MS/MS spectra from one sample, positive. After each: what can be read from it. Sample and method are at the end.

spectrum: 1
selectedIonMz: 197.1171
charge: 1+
(50.080 54),
(107.085 62) "C8H11+ (loss of C3H6O3)",
(109.064 64) "C7H9O+ (loss of C4H8O2)",
(125.059 116) "C7H9O2+ (loss of C4H8O)",
(135.116 162) "C10H15+ (loss of CH2O3)",
(137.059 109) "C8H9O2+ (loss of C3H8O)",
(151.038 145),
(156.902 59),
(161.095 133) "C11H13O+ (loss of 2 H2O)",
(169.064 85),
(169.100 54),
(179.069 143),
(179.106 470) "C11H15O2+ (loss of H2O)",
(197.116 999) "precursor"
$$$$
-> [M+H]+ of C11H16O3; a weak lead is Loliolide, CC1(C)CC(O)CC2(C)OC(=O)C=C12 or something close to it. Class: Benzofurans. Estimated probability 0.60. Observed at 916 s.
Ranked candidates for C11H16O3 [M+H]+: Loliolide, CC1(C)CC(O)CC2(C)OC(=O)C=C12 (0.39) | CC1(C)CC(O)CC2(C)OC1=CC2=O (0.12) | something else (0.49)

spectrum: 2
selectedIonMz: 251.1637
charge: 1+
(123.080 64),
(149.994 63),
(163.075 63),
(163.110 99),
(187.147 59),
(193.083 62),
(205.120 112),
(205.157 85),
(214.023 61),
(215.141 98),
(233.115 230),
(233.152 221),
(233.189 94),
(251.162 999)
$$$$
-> Ion formula C15H23O3+; adduct and structure open. Observed at 901 s.

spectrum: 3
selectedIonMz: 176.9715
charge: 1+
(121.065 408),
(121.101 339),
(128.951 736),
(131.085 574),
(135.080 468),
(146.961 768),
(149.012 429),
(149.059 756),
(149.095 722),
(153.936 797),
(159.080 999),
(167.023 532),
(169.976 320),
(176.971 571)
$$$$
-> Losses from the precursor: CH2O to 146.961. No confident formula. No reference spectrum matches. Observed at 884 s.

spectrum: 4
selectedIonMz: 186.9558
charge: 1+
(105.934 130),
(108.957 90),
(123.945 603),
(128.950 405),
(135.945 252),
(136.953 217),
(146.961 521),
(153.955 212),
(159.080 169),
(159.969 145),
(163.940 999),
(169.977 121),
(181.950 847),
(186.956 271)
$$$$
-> Reads as inorganic or metal-containing ion. Estimated probability 0.80. Observed at 876 s.

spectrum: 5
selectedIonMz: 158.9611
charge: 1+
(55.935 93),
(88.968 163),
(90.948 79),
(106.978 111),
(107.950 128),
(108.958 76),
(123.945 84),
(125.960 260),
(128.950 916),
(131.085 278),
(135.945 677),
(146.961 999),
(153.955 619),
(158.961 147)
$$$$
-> Reads as inorganic or metal-containing ion. Estimated probability 0.80. Observed at 904 s.

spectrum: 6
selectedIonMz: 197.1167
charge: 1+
(107.085 83) "C8H11+ (loss of C3H6O3)",
(125.059 137) "C7H9O2+ (loss of C4H8O)",
(135.116 217) "C10H15+ (loss of CH2O3)",
(137.059 97) "C8H9O2+ (loss of C3H8O)",
(137.096 85) "C9H13O+ (loss of C2H4O2)",
(151.038 294),
(151.075 124) "C9H11O2+ (loss of C2H6O)",
(151.111 71) "C10H15O+ (loss of CH2O2)",
(153.054 66) "C8H9O3+ (loss of C3H8)",
(155.070 98) "C8H11O3+ (loss of C3H6)",
(161.095 115) "C11H13O+ (loss of 2 H2O)",
(179.069 270),
(179.106 552) "C11H15O2+ (loss of H2O)",
(197.117 999) "precursor"
$$$$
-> [M+H]+ of C11H16O3; probably Loliolide, CC1(C)CC(O)CC2(C)OC(=O)C=C12 or a near isomer. Class: Benzofurans. Estimated probability 0.80. Observed at 892 s.
Ranked candidates for C11H16O3 [M+H]+: Loliolide, CC1(C)CC(O)CC2(C)OC(=O)C=C12 (0.41) | something else (0.59)

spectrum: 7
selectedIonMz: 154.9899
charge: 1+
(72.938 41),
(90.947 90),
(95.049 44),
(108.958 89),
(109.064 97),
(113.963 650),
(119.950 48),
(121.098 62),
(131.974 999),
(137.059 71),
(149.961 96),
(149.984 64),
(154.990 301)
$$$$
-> Reads as inorganic or metal-containing ion. Estimated probability 0.80. Observed at 877 s.

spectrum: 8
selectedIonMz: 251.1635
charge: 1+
(135.079 68) "C9H11O+ (loss of C6H12O2)",
(149.133 108),
(163.075 77) "C10H11O2+ (loss of C5H12O)",
(163.111 115) "C11H15O+ (loss of C4H8O2)",
(173.132 96) "C13H17+ (loss of C2H6O3)",
(181.048 69),
(191.106 139) "C12H15O2+ (loss of C3H8O)",
(191.143 129) "C13H19O+ (loss of C2H4O2)",
(193.122 109) "C12H17O2+ (loss of C3H6O)",
(205.121 113) "C13H17O2+ (loss of C2H6O)",
(205.159 91),
(219.065 93),
(233.151 255),
(251.162 999) "precursor"
$$$$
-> Ion formula C15H23O3+; adduct and structure open. Estimated probability 1.00. Observed at 886 s.
Ranked candidates for C15H22O3 [M+H]+: Isonardosinone, CC1CCC=C2C(=O)C3OC3C(C(C)(C)O)C21C (0.13) | CC1CCC=C2C(O)=CC(=O)C(C(C)(C)O)C21C (0.10) | something else (0.77)

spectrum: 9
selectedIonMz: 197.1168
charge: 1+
(107.084 54) "C8H11+ (loss of C3H6O3)",
(125.059 143) "C7H9O2+ (loss of C4H8O)",
(133.100 115) "C10H13+ (loss of CH2O2 + H2O)",
(135.116 210) "C10H15+ (loss of CH2O3)",
(137.059 127) "C8H9O2+ (loss of C3H8O)",
(137.095 61) "C9H13O+ (loss of C2H4O2)",
(151.038 303),
(151.075 121) "C9H11O2+ (loss of C2H6O)",
(153.053 90) "C8H9O3+ (loss of C3H8)",
(161.096 102) "C11H13O+ (loss of 2 H2O)",
(165.053 55),
(179.070 306),
(179.106 591) "C11H15O2+ (loss of H2O)",
(197.116 999) "precursor"
$$$$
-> [M+H]+ of C11H16O3; probably Loliolide, CC1(C)CC(O)CC2(C)OC(=O)C=C12 or a near isomer. Class: Benzofurans. Estimated probability 0.81. Observed at 878 s.
Ranked candidates for C11H16O3 [M+H]+: Loliolide, CC1(C)CC(O)CC2(C)OC(=O)C=C12 (0.42) | something else (0.58)

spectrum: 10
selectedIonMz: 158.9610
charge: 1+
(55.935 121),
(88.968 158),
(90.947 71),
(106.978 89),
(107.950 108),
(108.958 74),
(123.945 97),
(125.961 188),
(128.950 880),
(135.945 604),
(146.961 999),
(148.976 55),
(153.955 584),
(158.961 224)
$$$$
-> Reads as inorganic or metal-containing ion. Estimated probability 0.80. Observed at 883 s.

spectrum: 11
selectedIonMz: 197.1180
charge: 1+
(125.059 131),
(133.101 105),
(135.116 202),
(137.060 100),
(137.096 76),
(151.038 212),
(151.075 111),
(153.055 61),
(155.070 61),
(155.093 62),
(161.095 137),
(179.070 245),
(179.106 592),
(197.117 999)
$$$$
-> Losses from the precursor: H2O to 179.106, C3H6 to 155.070. Low-mass fragments fit 155.070 C8H11O3+, 153.055 C8H9O3+, 137.096 C9H13O+, 137.060 C8H9O2+, 135.116 C10H15+, 133.101 C10H13+, 125.059 C7H9O2+. No confident formula. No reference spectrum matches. Observed at 905 s.

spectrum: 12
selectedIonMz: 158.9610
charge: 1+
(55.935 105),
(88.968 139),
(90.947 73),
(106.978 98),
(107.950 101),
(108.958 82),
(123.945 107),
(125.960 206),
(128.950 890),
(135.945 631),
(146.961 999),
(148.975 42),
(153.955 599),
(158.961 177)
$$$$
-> Reads as inorganic or metal-containing ion. Estimated probability 0.80. Observed at 899 s.

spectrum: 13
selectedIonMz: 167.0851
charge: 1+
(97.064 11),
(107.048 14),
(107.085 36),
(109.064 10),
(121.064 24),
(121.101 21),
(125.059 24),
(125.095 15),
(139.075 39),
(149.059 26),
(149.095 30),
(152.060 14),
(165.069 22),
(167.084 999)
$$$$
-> Tentative composition C13H11+. Possibly formed in the source. Observed at 897 s.

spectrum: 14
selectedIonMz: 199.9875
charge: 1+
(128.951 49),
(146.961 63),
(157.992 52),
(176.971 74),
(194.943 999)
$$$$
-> Reads as inorganic or metal-containing ion. Estimated probability 0.80. Observed at 876 s.

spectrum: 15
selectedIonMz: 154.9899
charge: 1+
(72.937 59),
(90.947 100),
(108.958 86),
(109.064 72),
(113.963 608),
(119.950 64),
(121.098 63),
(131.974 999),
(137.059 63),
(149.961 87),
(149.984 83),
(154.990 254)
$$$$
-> Reads as inorganic or metal-containing ion. Estimated probability 0.80. Observed at 875 s.

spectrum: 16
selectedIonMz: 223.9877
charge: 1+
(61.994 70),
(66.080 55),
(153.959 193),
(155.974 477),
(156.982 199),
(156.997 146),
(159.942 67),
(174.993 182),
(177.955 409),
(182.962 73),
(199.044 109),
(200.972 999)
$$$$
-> Reads as inorganic or metal-containing ion. Estimated probability 0.80. Observed at 880 s.

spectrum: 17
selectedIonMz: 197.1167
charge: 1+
(73.028 67) "C3H5O2+ (loss of C8H12O)",
(125.059 183) "C7H9O2+ (loss of C4H8O)",
(133.100 92) "C10H13+ (loss of CH2O2 + H2O)",
(135.117 206) "C10H15+ (loss of CH2O3)",
(137.058 87) "C8H9O2+ (loss of C3H8O)",
(137.095 67) "C9H13O+ (loss of C2H4O2)",
(151.038 305),
(151.074 82) "C9H11O2+ (loss of C2H6O)",
(151.110 72) "C10H15O+ (loss of CH2O2)",
(155.069 92) "C8H11O3+ (loss of C3H6)",
(161.095 104) "C11H13O+ (loss of 2 H2O)",
(179.070 274),
(179.106 526) "C11H15O2+ (loss of H2O)",
(197.116 999) "precursor"
$$$$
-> [M+H]+ of C11H16O3; probably Loliolide, CC1(C)CC(O)CC2(C)OC(=O)C=C12 or a near isomer. Class: Benzofurans. Estimated probability 0.80. Observed at 891 s.
Ranked candidates for C11H16O3 [M+H]+: Loliolide, CC1(C)CC(O)CC2(C)OC(=O)C=C12 (0.42) | something else (0.58)

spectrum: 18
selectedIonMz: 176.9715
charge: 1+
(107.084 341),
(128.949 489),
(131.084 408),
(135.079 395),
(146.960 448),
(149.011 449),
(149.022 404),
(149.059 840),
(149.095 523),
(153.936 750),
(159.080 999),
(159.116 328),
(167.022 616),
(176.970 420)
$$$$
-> Losses from the precursor: CH2O to 146.960. No confident formula. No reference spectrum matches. Observed at 885 s.

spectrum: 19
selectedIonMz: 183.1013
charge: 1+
(105.033 999) "C7H5O+ (loss of C3H10O2)",
(123.044 294) "C7H7O2+ (loss of C3H8O)",
(123.080 245) "C8H11O+ (loss of C2H4O2)",
(132.959 141),
(137.060 194) "C8H9O2+ (loss of C2H6O)",
(137.096 155) "C9H13O+ (loss of CH2O2)",
(139.075 391) "C8H11O2+ (loss of C2H4O)",
(155.070 154) "C8H11O3+ (loss of C2H4)",
(155.974 926),
(165.054 125),
(165.091 212) "C10H13O2+ (loss of H2O)",
(177.956 670),
(178.991 141),
(183.102 813) "precursor"
$$$$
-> C10H15O3+; most likely C10H14O3 as [M+H]+. No structure assigned. Estimated probability 0.78. Observed at 911 s.

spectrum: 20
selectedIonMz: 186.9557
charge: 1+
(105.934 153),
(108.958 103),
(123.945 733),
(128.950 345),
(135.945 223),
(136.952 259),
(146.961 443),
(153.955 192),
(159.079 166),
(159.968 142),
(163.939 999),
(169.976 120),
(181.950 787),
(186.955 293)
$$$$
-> Reads as inorganic or metal-containing ion. Estimated probability 0.80. Observed at 879 s.

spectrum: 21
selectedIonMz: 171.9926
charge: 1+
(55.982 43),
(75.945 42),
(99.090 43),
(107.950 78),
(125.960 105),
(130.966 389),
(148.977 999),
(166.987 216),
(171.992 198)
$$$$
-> Reads as inorganic or metal-containing ion. Estimated probability 0.80. Observed at 893 s.

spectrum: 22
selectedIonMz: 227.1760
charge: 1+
(100.111 617) "C6H14N+ (loss of C6H9NO2)",
(209.164 408) "C12H21N2O+ (loss of H2O)",
(227.174 999) "precursor"
$$$$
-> [M+H]+ of C12H22N2O2; best candidate, uncertain: 1,8-diazacyclotetradecane-2,7-dione, O=C1CCCCC(=O)NCCCCCCN1. Estimated probability 0.65. Observed at 960 s.
Ranked candidates for C12H22N2O2 [M+H]+: 1,8-diazacyclotetradecane-2,7-dione, O=C1CCCCC(=O)NCCCCCCN1 (0.65) | something else (0.35)

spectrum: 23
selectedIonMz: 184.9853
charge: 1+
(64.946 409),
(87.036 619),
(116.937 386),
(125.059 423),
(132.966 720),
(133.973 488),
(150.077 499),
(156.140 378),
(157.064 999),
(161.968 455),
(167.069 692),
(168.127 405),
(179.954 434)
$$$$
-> Reads as inorganic or metal-containing ion. A better scan would help confirm this. Estimated probability 0.78. Observed at 928 s.

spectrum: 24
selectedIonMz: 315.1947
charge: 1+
(56.049 48),
(64.915 33),
(106.074 39),
(123.166 33),
(143.135 37),
(154.046 32),
(187.075 152) "C12H11O2+ (loss of C8H16O)",
(187.111 646) "C13H15O+ (loss of C7H12O2)",
(218.154 38),
(227.142 78) "C16H19O+ (loss of C4H8O2)",
(269.152 41) "C18H21O2+ (loss of C2H6O)",
(269.190 135),
(269.225 40),
(315.194 999) "precursor"
$$$$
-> [M+H]+ of C20H26O3; best candidate, uncertain: CC(C)c1ccc2c(c1)C(=O)CC1C(C)(C(=O)O)CCCC21C. Class: Prenol lipids. A better scan would help confirm this. Estimated probability 0.66. Observed at 950 s.
Ranked candidates for C20H26O3 [M+H]+: CC(C)c1ccc2c(c1)C(=O)CC1C(C)(C(=O)O)CCCC21C (0.66) | CC(C)c1ccc2c(c1)CC(=O)C1C(C)(C(=O)O)CCCC21C (0.05) | CC(C)c1ccc2c(c1)C(=O)CC1C(C)(OC=O)CCCC21C (0.04) | CC(C)c1ccc2c(c1)C(=O)CC1(C)C(C(=O)O)CCCC21C (0.03) | something else (0.22)

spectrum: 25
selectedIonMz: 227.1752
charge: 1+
(100.111 658) "C6H14N+ (loss of C6H9NO2)",
(209.164 431) "C12H21N2O+ (loss of H2O)",
(227.175 999) "precursor"
$$$$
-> [M+H]+ of C12H22N2O2; best candidate, uncertain: 1,8-diazacyclotetradecane-2,7-dione, O=C1CCCCC(=O)NCCCCCCN1. Estimated probability 0.64. Observed at 924 s.
Ranked candidates for C12H22N2O2 [M+H]+: 1,8-diazacyclotetradecane-2,7-dione, O=C1CCCCC(=O)NCCCCCCN1 (0.64) | something else (0.36)

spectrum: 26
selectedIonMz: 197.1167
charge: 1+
(107.086 136) "C8H11+ (loss of C3H6O3)",
(133.101 125) "C10H13+ (loss of CH2O2 + H2O)",
(135.117 285) "C10H15+ (loss of CH2O3)",
(137.059 149) "C8H9O2+ (loss of C3H8O)",
(137.096 130) "C9H13O+ (loss of C2H4O2)",
(151.039 176),
(151.075 179) "C9H11O2+ (loss of C2H6O)",
(151.112 152) "C10H15O+ (loss of CH2O2)",
(155.092 135),
(161.096 129) "C11H13O+ (loss of 2 H2O)",
(179.070 268),
(179.106 720) "C11H15O2+ (loss of H2O)",
(187.054 152),
(197.116 999) "precursor"
$$$$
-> [M+H]+ of C11H16O3; probably Loliolide, CC1(C)CC(O)CC2(C)OC(=O)C=C12 or a near isomer. Estimated probability 0.78. Observed at 952 s.
Ranked candidates for C11H16O3 [M+H]+: Loliolide, CC1(C)CC(O)CC2(C)OC(=O)C=C12 (0.42) | something else (0.58)

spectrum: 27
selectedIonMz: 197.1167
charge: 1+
(107.085 80) "C8H11+ (loss of C3H6O3)",
(125.059 196) "C7H9O2+ (loss of C4H8O)",
(133.101 81) "C10H13+ (loss of CH2O2 + H2O)",
(135.116 196) "C10H15+ (loss of CH2O3)",
(137.060 98) "C8H9O2+ (loss of C3H8O)",
(137.096 82) "C9H13O+ (loss of C2H4O2)",
(151.038 336),
(151.111 70) "C10H15O+ (loss of CH2O2)",
(153.055 89) "C8H9O3+ (loss of C3H8)",
(155.070 66) "C8H11O3+ (loss of C3H6)",
(161.096 141) "C11H13O+ (loss of 2 H2O)",
(179.070 272),
(179.106 675) "C11H15O2+ (loss of H2O)",
(197.117 999) "precursor"
$$$$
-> [M+H]+ of C11H16O3; probably Loliolide, CC1(C)CC(O)CC2(C)OC(=O)C=C12 or a near isomer. Class: Benzofurans. Estimated probability 0.81. Observed at 874 s.
Ranked candidates for C11H16O3 [M+H]+: Loliolide, CC1(C)CC(O)CC2(C)OC(=O)C=C12 (0.42) | something else (0.58)

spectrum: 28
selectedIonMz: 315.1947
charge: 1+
(93.027 38),
(133.111 40),
(176.877 65),
(177.028 44),
(186.073 43),
(187.073 95),
(187.111 606) "C13H15O+ (loss of C7H12O2)",
(199.109 65),
(201.048 40),
(227.142 76) "C16H19O+ (loss of C4H8O2)",
(269.188 135) "C19H25O+ (loss of CH2O2)",
(315.194 999) "precursor"
$$$$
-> [M+H]+ of C20H26O3; best candidate, uncertain: CC(C)c1ccc2c(c1)C(=O)CC1C(C)(C(=O)O)CCCC21C. Class: Prenol lipids. A better scan would help confirm this. Estimated probability 0.58. Observed at 958 s.
Ranked candidates for C20H26O3 [M+H]+: CC(C)c1ccc2c(c1)C(=O)CC1C(C)(C(=O)O)CCCC21C (0.58) | CC(C)c1ccc2c(c1)C(=O)CC1C(C)(C)CCCC21C(=O)O (0.05) | CC(C)c1ccc2c(c1)C(=O)CC1C(C)(OC=O)CCCC21C (0.04) | CC(C)c1ccc2c(c1)CC(=O)C1C(C)(C(=O)O)CCCC21C (0.04) | CC(C)c1ccc2c(c1)C(=O)CC1(C)C(C(=O)O)CCCC21C (0.03) | something else (0.26)

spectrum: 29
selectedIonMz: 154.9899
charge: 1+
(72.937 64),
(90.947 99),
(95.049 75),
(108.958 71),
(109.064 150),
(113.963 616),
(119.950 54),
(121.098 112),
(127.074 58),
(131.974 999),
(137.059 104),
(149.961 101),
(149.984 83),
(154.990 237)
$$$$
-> Probably not a sample metabolite as such: iron adduct ion, FeC4H7N2O+. Estimated probability 0.95. Observed at 890 s.

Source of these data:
Source given for the study: environmental samples
Instrument: LTQ Orbitrap Elite
Material: sea spray aerosol on filter
Study: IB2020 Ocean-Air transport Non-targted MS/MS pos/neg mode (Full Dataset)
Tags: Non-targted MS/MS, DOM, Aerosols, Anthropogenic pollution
